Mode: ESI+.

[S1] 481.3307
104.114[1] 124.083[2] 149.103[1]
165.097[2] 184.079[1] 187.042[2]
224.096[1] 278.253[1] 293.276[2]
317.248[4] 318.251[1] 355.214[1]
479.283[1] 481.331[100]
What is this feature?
Losses from the precursor: C8H13NO5 to 278.253. Elutes at 6.9 min.

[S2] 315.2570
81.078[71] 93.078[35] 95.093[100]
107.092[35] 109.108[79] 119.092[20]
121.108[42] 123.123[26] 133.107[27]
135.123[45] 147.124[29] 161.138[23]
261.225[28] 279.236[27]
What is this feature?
C18H35O4+; most likely C18H34O4 as [M+H]+. No structure assigned. Much of the strong signal is not assigned to this ion. Elutes at 5.7 min.

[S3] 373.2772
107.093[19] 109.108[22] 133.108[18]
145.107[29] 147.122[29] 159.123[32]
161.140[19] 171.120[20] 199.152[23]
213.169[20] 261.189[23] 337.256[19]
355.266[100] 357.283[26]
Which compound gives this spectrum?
Tentative composition C24H37O3+. Much of the strong signal is not assigned to this ion. Elutes at 6.0 min.

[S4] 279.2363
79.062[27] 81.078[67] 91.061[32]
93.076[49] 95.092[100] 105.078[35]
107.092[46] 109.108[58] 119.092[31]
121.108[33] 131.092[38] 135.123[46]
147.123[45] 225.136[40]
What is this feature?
Ion formula C18H31O2+; adduct and structure open. Much of the strong signal is not assigned to this ion. Elutes at 5.7 min.

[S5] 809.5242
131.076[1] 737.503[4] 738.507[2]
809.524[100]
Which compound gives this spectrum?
C39H78NaO15+; most likely C39H78O15 as [M+Na]+. No structure assigned. This ion alone may not settle the call. Elutes at 6.6 min.

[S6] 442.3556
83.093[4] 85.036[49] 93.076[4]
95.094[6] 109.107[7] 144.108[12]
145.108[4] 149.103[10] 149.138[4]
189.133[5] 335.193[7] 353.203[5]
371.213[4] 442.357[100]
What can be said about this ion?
Tentative composition C25H48NO5+. Elutes at 5.7 min.

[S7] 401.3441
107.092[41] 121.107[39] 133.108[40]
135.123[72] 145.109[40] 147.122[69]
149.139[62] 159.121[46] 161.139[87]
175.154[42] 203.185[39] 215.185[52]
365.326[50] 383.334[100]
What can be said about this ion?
Ion formula C27H45O2+; adduct and structure open. Much of the strong signal is not assigned to this ion. Elutes at 5.9 min.

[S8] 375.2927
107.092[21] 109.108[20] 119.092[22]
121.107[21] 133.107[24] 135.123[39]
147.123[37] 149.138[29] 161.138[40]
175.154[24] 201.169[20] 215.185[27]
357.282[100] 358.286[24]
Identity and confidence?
Ion formula C24H39O3+; adduct and structure open. Much of the strong signal is not assigned to this ion. Elutes at 6.1 min.

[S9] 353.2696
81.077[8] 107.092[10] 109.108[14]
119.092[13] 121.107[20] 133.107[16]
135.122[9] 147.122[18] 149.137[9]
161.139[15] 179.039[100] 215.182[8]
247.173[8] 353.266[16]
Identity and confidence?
Tentative composition C21H37O4+. A better scan would help confirm this. Much of the strong signal is not assigned to this ion. Elutes at 6.4 min.

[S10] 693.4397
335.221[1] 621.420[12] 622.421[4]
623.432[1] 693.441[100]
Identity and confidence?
Tentative composition C33H66NaO13+. This ion alone may not settle the call. Elutes at 6.0 min.

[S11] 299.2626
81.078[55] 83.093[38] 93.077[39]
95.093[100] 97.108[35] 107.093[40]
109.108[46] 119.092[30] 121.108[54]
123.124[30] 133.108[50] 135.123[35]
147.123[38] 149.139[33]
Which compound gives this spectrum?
Ion formula C18H35O3+; adduct and structure open. This ion alone may not settle the call. Much of the strong signal is not assigned to this ion. Elutes at 6.8 min.

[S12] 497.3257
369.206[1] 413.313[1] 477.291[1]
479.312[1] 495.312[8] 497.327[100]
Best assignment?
Tentative composition C29H46NaO5+. A better scan would help confirm this. Elutes at 6.9 min.

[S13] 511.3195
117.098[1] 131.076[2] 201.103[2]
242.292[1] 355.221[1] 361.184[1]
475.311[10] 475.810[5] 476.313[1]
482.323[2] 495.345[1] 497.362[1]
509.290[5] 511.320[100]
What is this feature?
Tentative composition C26H49NaO6P+. This ion alone may not settle the call. Elutes at 6.8 min.

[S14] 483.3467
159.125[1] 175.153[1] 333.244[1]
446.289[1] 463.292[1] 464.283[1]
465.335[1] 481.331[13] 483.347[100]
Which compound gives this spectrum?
Tentative formulas, best first: C31H47O4+ (score 0.66, explains 58%); C26H47N2O6+ (score 0.25, explains 58%). Top candidate: [M+H]+ of C31H46O4. If C31H47O4+: fragments: 465.335 C31H45O3+, 333.244 C21H33O3+. Elutes at 6.7 min.

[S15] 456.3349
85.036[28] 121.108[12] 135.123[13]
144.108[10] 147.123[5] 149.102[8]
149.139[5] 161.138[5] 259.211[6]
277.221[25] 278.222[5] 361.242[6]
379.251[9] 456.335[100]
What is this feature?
Tentative composition C25H46NO6+. Elutes at 5.6 min.

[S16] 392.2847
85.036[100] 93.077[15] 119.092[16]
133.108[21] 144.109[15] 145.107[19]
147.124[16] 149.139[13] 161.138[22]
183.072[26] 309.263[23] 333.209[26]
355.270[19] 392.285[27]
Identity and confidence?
Tentative composition C23H38NO4+. A better scan would help confirm this. Much of the strong signal is not assigned to this ion. Elutes at 6.0 min.

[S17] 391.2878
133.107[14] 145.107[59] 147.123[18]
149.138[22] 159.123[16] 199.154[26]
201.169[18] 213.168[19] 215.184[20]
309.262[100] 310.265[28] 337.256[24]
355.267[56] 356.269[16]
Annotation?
Ion formula C24H39O4+; adduct and structure open. A better scan would help confirm this. Much of the strong signal is not assigned to this ion. Elutes at 5.8 min.

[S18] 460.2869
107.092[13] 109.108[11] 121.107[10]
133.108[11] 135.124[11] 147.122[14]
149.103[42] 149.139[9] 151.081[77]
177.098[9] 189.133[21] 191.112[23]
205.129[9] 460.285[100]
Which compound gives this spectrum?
Fragments with one fitting formula: 149.139 C5H17N4O+. Elutes at 6.6 min.

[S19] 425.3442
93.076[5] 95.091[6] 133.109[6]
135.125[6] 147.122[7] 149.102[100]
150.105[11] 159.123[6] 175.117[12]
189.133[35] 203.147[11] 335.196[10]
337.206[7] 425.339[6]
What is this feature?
Tentative composition C29H45O2+. Much of the strong signal is not assigned to this ion. Elutes at 6.7 min.

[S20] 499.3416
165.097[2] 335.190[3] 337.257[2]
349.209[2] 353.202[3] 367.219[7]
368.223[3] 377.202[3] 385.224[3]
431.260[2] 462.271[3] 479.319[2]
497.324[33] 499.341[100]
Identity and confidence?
Tentative composition C29H48NaO5+. A better scan would help confirm this. Elutes at 6.0 min.

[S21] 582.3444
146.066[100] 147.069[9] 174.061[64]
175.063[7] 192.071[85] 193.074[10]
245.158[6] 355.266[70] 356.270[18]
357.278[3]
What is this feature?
Ion formula C34H48NO7+; adduct and structure open. A better scan would help confirm this. Elutes at 6.2 min.

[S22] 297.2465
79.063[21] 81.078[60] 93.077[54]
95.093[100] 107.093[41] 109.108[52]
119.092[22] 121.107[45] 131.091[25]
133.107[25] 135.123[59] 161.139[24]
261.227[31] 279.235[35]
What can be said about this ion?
Tentative composition C18H33O3+. Much of the strong signal is not assigned to this ion. Elutes at 5.7 min.

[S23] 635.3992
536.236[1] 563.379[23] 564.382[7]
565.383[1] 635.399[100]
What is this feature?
C30H60NaO12+; most likely C30H60O12 as [M+Na]+. No structure assigned. This ion alone may not settle the call. Elutes at 5.8 min.

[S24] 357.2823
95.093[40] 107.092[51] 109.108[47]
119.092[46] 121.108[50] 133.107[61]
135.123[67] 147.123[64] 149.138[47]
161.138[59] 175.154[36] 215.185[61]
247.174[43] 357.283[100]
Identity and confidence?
Tentative composition C24H37O2+. A better scan would help confirm this. Much of the strong signal is not assigned to this ion. Elutes at 6.1 min.

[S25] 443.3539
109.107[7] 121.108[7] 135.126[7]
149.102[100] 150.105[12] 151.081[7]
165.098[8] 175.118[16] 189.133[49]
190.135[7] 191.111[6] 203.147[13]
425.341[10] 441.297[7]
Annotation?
Ion formula C29H47O3+; adduct and structure open. A better scan would help confirm this. Much of the strong signal is not assigned to this ion. Elutes at 6.7 min.

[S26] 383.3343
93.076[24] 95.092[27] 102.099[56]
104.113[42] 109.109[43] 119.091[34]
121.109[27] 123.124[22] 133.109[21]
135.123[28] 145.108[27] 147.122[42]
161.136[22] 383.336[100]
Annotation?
Ion formula C27H43O+; adduct and structure open. Much of the strong signal is not assigned to this ion. Elutes at 5.9 min.

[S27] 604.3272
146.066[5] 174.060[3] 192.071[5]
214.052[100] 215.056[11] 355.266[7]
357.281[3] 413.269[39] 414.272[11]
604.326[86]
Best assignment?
Tentative composition C34H47NNaO7+. Elutes at 6.3 min.
Candidates for C34H47NO7 [M+Na]+, with the chance of each: CC(CCC(=O)O)C1CCC2C3C(O)CC4CC(OC(=O)CC5C(=O)Nc6ccccc65)CCC4(C)C3CC(O)C12C (in silico) 0.23; other 0.77
Assigned peaks: 214.052 C12H8NO3+; 604.326 precursor

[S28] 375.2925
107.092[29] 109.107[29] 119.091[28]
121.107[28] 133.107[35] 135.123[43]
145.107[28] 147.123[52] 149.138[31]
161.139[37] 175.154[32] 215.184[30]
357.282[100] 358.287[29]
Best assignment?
Ion formula C24H39O3+; adduct and structure open. Much of the strong signal is not assigned to this ion. Elutes at 6.3 min.

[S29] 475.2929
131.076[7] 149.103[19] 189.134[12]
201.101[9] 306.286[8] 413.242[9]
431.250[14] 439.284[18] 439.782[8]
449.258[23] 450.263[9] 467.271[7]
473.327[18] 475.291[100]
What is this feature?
No confident match or formula. Elutes at 6.3 min.

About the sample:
Organism or sample type: Mus musculus
Instrument: impact
Sample metadata: latitude and longitude as deposited: 32.84 N, 117.26 W; infection phase: post; extract: 50% methanol; method: LC-MS C18 positive ESI, maXis Impact; health: Chagas disease (infected); material: feces; treatment: Trypanosoma cruzi infection (CL+Luc); time: day 14 post-infection
